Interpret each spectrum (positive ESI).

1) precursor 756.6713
85.1011 (6, C6H13+), 87.0438 (7, C4H7O2+), 89.0594 (33), 95.0852 (6, C7H11+), 97.1008 (11, C7H13+), 109.1008 (5, C8H13+), 117.0907 (4), 122.0406 (2), 123.1165 (4), 125.0958 (6, C8H13O+), 125.1321 (2), 126.0974 (2), 131.0695 (3), 133.0855 (29), 155.0993 (3), 158.9883 (3), 177.1115 (18), 178.1147 (3), 249.7751 (3), 267.2684 (4, C18H35O+), 313.2732 (35, C19H37O3+), 341.3049 (35, C21H41O3+), 345.2978 (3), 455.3734 (51, C27H51O5+), 483.3674 (6), 483.4044 (48, C29H55O5+), 523.4709 (6, C33H63O4+), 551.5017 (4), 579.4816 (5), 579.5341 (100, C37H71O4+), 721.6333 (31, C45H85O6+)
Annotation: Best ion formula, uncertain: C45H90NO7+. The spectrum may be mixed. tR 578 s. Energy setting: 35.

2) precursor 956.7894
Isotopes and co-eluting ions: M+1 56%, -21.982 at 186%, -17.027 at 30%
107.0852 (15, C8H11+), 109.1008 (24, C8H13+), 121.1007 (21), 133.1006 (12), 135.1165 (13), 147.1161 (14, C11H15+), 149.1321 (15, C11H17+), 161.1321 (12, C12H17+), 259.2051 (13, C18H27O+), 263.2365 (14, C18H31O+), 277.2156 (32, C18H29O2+), 337.2725 (13, C21H37O3+), 339.2905 (11, C24H37N+•), 351.2146 (16, C20H31O5+), 353.2299 (17), 467.3735 (12, C28H51O5+), 489.3569 (15, C30H49O5+), 551.4981 (15), 577.5167 (19, C37H69O4+), 579.5300 (16), 589.4753 (12), 599.5019 (100, C39H67O4+), 601.5205 (12, C39H69O4+), 603.5328 (38, C39H71O4+), 613.4811 (100, C39H65O5+), 615.4973 (13, C39H67O5+), 629.4774 (17, C39H65O6+), 639.4971 (22, C41H67O5+), 673.4993 (21, C41H69O7+), 674.5052 (35), 721.5908 (13), 826.6301 (14, C51H86O8+•), 868.6707 (13), 893.7187 (19, C57H97O7+), 896.7675 (11, C57H102NO6+), 938.7625 (20)
Annotation: Best ion formula, uncertain: C59H106NO8+. tR 578 s. Energy setting: 35.

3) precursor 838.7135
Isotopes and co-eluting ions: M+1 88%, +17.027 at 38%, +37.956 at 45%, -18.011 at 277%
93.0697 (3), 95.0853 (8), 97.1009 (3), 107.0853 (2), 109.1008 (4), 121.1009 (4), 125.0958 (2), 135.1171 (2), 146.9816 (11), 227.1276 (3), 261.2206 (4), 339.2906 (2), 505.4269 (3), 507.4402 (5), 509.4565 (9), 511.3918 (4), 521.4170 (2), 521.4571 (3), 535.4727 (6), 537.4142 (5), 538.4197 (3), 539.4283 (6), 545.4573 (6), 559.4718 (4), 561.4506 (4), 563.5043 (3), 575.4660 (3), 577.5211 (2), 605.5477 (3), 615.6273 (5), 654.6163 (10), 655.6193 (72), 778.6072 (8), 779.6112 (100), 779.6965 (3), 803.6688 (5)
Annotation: The ion is C50H96NO8+. This scan alone may not settle the call. tR 578 s. Energy setting: 35.

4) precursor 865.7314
91.0540 (12, C7H7+), 93.0696 (21, C7H9+), 95.0853 (47, C7H11+), 97.1010 (14, C7H13+), 107.0853 (15, C8H11+), 109.1009 (33, C8H13+), 121.1010 (25), 123.1166 (15, C9H15+), 133.0857 (100), 135.1167 (27), 137.1324 (12, C10H17+), 149.1326 (13, C11H17+), 177.1120 (43), 221.1381 (15), 237.2214 (12, C16H29O+), 261.2212 (21, C18H29O+), 277.2163 (22, C18H29O2+), 278.2199 (15), 319.2247 (26, C20H31O3+), 532.4460 (17, C34H60O4+•), 534.4603 (25), 535.4734 (34, C34H63O4+), 536.4771 (52), 547.4729 (16, C35H63O4+), 548.4755 (19), 560.4756 (25), 562.4921 (20, C36H66O4+•), 571.4741 (14), 572.4767 (19, C37H64O4+•), 573.4891 (23, C37H65O4+), 576.4721 (25, C36H64O5+•), 577.5170 (14, C37H69O4+), 585.4487 (13, C37H61O5+), 588.4716 (19, C37H64O5+•), 611.4657 (24, C39H63O5+), 814.7043 (26, C52H94O6+•)
Annotation: The ion is C56H97O6+. This scan alone may not settle the call. (p = 0.92) The spectrum may be mixed. tR 578 s. Energy setting: 35.

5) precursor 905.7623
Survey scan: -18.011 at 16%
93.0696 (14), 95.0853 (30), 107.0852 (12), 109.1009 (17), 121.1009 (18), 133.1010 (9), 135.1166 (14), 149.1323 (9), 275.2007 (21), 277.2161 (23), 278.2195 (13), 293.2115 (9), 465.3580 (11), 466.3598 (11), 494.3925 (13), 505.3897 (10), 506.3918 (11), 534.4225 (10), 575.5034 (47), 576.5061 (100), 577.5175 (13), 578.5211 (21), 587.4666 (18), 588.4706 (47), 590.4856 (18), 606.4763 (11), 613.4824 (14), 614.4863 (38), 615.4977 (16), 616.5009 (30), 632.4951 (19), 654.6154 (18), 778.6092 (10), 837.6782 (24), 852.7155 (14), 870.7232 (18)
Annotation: Best ion formula, uncertain: C55H102NO8+. The selected precursor is its M+1 isotope peak. tR 579 s. Energy setting: 35.

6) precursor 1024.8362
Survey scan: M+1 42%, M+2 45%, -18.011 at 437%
105.0697 (21, C8H9+), 107.0852 (18, C8H11+), 109.1010 (30, C8H13+), 111.0914 (62), 111.1168 (10, C8H15+), 121.1011 (9), 125.0958 (10, C8H13O+), 133.0854 (19), 137.0957 (14, C9H13O+), 147.0802 (13, C10H11O+), 149.0955 (13, C10H13O+), 151.1114 (17, C10H15O+), 175.1188 (11), 271.1238 (13), 301.2148 (21, C20H29O2+), 339.2888 (26, C21H39O3+), 493.3886 (17, C30H53O5+), 575.5079 (16), 577.5179 (100, C37H69O4+), 578.5167 (17), 579.5264 (31), 594.8431 (15), 603.5361 (20), 605.5496 (50, C39H73O4+), 613.4843 (20), 631.4932 (15, C39H67O6+), 657.5044 (13), 733.6105 (14, C49H81O4+), 879.1399 (14), 895.7341 (58, C64H95O2+), 901.7104 (15, C58H95NO6+•), 917.6949 (14), 955.7923 (51), 956.7638 (24, C66H100O4+•)
Annotation: Best ion formula, uncertain: C67H110NO6+. This scan alone may not settle the call. (p = 0.71). tR 579 s. Energy setting: 35.

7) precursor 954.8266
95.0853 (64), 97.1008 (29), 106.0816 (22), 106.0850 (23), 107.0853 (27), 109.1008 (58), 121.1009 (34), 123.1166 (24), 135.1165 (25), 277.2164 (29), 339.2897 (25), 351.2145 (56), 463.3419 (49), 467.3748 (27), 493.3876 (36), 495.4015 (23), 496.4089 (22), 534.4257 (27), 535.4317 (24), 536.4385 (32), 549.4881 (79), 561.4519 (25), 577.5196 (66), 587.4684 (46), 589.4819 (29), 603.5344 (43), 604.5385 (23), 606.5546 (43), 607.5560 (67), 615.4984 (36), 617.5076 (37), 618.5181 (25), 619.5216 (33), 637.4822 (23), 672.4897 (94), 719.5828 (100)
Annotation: By mass alone: 123.1166 C9H15+, 109.1008 C8H13+, 107.0853 C8H11+, 97.1008 C7H13+, 95.0853 C7H11+. The spectrum may be mixed. tR 579 s. Energy setting: 35.

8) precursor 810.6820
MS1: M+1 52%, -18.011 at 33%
93.0697 (2), 95.0854 (8, C7H11+), 97.1010 (19, C7H13+), 107.0854 (6, C8H11+), 109.1010 (6, C8H13+), 121.1010 (3), 123.1167 (3), 125.0959 (21, C8H13O+), 135.0803 (2), 135.1167 (3), 153.0908 (3), 171.1013 (7, C9H15O3+), 189.1120 (22, C9H17O4+), 227.1276 (100, C12H19O4+), 265.2524 (5, C18H33O+), 339.2901 (4), 341.3051 (4, C21H41O3+), 399.3259 (3), 417.3364 (4), 483.3680 (6, C28H51O6+), 491.3732 (29), 509.3832 (91, C30H53O6+), 511.3989 (94, C30H55O6+), 519.4041 (2), 537.4141 (7, C32H57O6+), 605.5496 (79, C39H73O4+), 775.6433 (51, C48H87O7+)
Annotation: Best ion formula, uncertain: C48H92NO8+. tR 579 s. Energy setting: 35.

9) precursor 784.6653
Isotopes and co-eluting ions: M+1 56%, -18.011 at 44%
95.0854 (9, C7H11+), 97.1010 (17, C7H13+), 107.0854 (5, C8H11+), 109.1010 (7, C8H13+), 111.1168 (3), 123.1167 (4, C9H15+), 125.0960 (23, C8H13O+), 135.0801 (3), 137.1323 (2), 143.1065 (2), 153.0908 (3), 171.1014 (3), 189.1120 (25, C9H17O4+), 190.1225 (2), 227.1277 (100, C12H19O4+), 239.2369 (5, C16H31O+), 267.2680 (4), 313.2737 (6, C19H37O3+), 340.2931 (2), 341.3050 (6, C21H41O3+), 465.3573 (2), 483.3680 (96, C28H51O6+), 484.4073 (4), 485.4119 (3), 511.3989 (89, C30H55O6+), 579.5339 (81, C37H71O4+), 605.5504 (5, C39H73O4+), 606.5538 (2), 607.5562 (6), 749.6284 (46, C46H85O7+)
Annotation: Best ion formula, uncertain: C46H90NO8+. tR 579 s. Energy setting: 35.

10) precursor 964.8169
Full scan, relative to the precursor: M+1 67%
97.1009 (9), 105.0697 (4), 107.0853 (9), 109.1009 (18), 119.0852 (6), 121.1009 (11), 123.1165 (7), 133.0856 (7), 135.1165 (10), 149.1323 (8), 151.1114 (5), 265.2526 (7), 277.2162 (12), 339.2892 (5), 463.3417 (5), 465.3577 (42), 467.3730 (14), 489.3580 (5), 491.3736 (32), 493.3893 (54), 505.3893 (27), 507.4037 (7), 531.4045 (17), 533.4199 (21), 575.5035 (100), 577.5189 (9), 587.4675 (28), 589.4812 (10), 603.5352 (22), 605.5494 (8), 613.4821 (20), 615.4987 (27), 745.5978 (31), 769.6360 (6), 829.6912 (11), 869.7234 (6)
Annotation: By mass alone: 151.1114 C10H15O+, 149.1323 C11H17+, 123.1165 C9H15+, 119.0852 C9H11+, 109.1009 C8H13+, 107.0853 C8H11+, 97.1009 C7H13+. tR 580 s. Energy setting: 35.

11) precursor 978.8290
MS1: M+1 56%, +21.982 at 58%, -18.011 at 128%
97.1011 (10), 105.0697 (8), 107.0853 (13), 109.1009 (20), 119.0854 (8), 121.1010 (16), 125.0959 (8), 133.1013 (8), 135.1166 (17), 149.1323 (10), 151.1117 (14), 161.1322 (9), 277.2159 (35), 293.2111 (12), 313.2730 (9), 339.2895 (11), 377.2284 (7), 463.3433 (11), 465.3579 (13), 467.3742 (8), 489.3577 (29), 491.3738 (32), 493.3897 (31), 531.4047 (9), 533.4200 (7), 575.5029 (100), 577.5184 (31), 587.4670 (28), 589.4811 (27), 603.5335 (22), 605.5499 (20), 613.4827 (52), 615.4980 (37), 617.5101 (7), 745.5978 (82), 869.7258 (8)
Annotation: By mass alone: 161.1322 C12H17+, 151.1117 C10H15O+, 149.1323 C11H17+, 125.0959 C8H13O+, 119.0854 C9H11+, 109.1009 C8H13+, 107.0853 C8H11+, 105.0697 C8H9+, 97.1011 C7H13+. tR 580 s. Energy setting: 35.

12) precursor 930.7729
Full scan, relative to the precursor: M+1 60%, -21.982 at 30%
95.0853 (23, C7H11+), 105.0697 (7, C8H9+), 107.0853 (10, C8H11+), 109.1009 (17, C8H13+), 119.0853 (7, C9H11+), 121.1009 (17), 133.1009 (8), 135.1165 (13), 149.1323 (8, C11H17+), 151.1117 (7, C10H15O+), 259.2052 (7, C18H27O+), 263.2369 (8, C18H31O+), 275.2002 (14, C18H27O2+), 277.2159 (28, C18H29O2+), 293.2110 (16, C18H29O3+), 339.2895 (16, C21H39O3+), 491.3733 (21, C30H51O5+), 493.3891 (17, C30H53O5+), 531.4041 (26, C33H55O5+), 533.4199 (19, C33H57O5+), 573.4884 (11, C37H65O4+), 587.4681 (8, C37H63O5+), 599.4999 (11, C39H67O4+), 600.5060 (6), 601.5182 (96, C39H69O4+), 603.5339 (30, C39H71O4+), 613.4825 (100, C39H65O5+), 615.4978 (63, C39H67O5+), 617.5132 (14, C39H69O5+), 629.4791 (10, C39H65O6+), 631.4914 (34, C39H67O6+), 633.5020 (9), 795.6480 (7), 877.7260 (12, C57H97O6+), 879.7351 (8), 895.7376 (23, C57H99O7+)
Annotation: Best ion formula, uncertain: C57H104NO8+. tR 580 s. Energy setting: 35.

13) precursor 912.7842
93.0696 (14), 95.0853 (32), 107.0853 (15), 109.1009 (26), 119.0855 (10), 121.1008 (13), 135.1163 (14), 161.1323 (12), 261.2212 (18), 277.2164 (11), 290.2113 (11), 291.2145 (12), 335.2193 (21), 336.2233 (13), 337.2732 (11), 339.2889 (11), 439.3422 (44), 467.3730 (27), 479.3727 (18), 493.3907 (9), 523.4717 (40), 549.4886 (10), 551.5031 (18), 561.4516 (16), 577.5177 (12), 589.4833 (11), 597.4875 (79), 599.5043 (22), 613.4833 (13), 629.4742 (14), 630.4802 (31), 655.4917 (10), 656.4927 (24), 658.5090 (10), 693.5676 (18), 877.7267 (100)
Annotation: By mass alone: 161.1323 C12H17+, 119.0855 C9H11+, 109.1009 C8H13+, 107.0853 C8H11+, 95.0853 C7H11+, 93.0696 C7H9+. The spectrum may be mixed. tR 580 s. Energy setting: 35.

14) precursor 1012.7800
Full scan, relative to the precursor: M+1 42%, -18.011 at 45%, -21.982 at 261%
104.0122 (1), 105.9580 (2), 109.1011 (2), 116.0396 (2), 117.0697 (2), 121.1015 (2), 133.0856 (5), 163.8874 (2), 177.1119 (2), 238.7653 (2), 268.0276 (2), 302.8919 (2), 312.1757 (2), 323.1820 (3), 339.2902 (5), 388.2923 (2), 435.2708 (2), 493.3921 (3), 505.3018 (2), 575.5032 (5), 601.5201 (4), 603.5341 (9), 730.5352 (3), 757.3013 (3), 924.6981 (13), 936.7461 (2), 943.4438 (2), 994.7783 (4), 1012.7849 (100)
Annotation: By mass alone: 117.0697 C9H9+, 109.1011 C8H13+. tR 581 s. Energy setting: 35.

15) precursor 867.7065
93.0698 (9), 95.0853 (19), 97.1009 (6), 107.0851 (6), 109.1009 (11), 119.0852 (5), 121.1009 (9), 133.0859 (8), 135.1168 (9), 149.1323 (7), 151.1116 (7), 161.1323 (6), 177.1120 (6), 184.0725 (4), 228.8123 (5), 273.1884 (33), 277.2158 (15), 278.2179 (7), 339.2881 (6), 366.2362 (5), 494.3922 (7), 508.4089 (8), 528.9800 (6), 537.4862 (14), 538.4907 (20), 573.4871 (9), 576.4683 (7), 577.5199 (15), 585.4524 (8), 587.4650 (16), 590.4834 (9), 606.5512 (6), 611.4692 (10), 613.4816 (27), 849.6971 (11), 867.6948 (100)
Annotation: Losses from the precursor: H2O to 849.6971. By mass alone: 161.1323 C12H17+, 151.1116 C10H15O+, 149.1323 C11H17+, 119.0852 C9H11+, 109.1009 C8H13+, 107.0851 C8H11+, 97.1009 C7H13+, 95.0853 C7H11+, 93.0698 C7H9+. The spectrum may be mixed. tR 581 s. Energy setting: 35.

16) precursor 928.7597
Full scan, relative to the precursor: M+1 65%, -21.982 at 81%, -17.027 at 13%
95.0488 (9, C6H7O+), 95.0852 (44, C7H11+), 105.0695 (18, C8H9+), 107.0852 (23, C8H11+), 109.1008 (23, C8H13+), 119.0852 (16, C9H11+), 121.1008 (20), 123.1166 (8, C9H15+), 131.0852 (12, C10H11+), 133.1008 (17), 135.1165 (16), 145.1008 (11, C11H13+), 147.1165 (12, C11H15+), 149.1322 (12, C11H17+), 159.1165 (9, C12H15+), 161.1321 (13, C12H17+), 163.1478 (9, C12H19+), 259.2054 (10, C18H27O+), 261.2209 (19, C18H29O+), 263.2367 (10, C18H31O+), 277.2159 (31, C18H29O2+), 293.2108 (62, C18H29O3+), 337.2735 (19, C21H37O3+), 339.2893 (9, C21H39O3+), 595.4709 (14, C37H64NaO4+), 597.4874 (54), 599.5031 (100, C39H67O4+), 601.5186 (37, C39H69O4+), 603.5342 (20, C39H71O4+), 611.4662 (21, C37H64NaO5+), 613.4823 (75), 615.4993 (19, C39H67O5+), 629.4771 (86), 631.4929 (38, C39H67O6+), 877.7263 (52), 893.7179 (14)
Annotation: Best ion formula, uncertain: C55H103NNaO8+. Another ion of the same compound would help confirm this. (p = 0.88). tR 581 s. Energy setting: 35.

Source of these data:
Organism: Homo sapiens
Acquired on: Obitrap ID-X Tribrid
Material: tibial bone
Method: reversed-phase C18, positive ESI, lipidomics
Time: 872 days post-mortem
Decomposition stage: Skeletonised
Clinical group: deceased body donor
Data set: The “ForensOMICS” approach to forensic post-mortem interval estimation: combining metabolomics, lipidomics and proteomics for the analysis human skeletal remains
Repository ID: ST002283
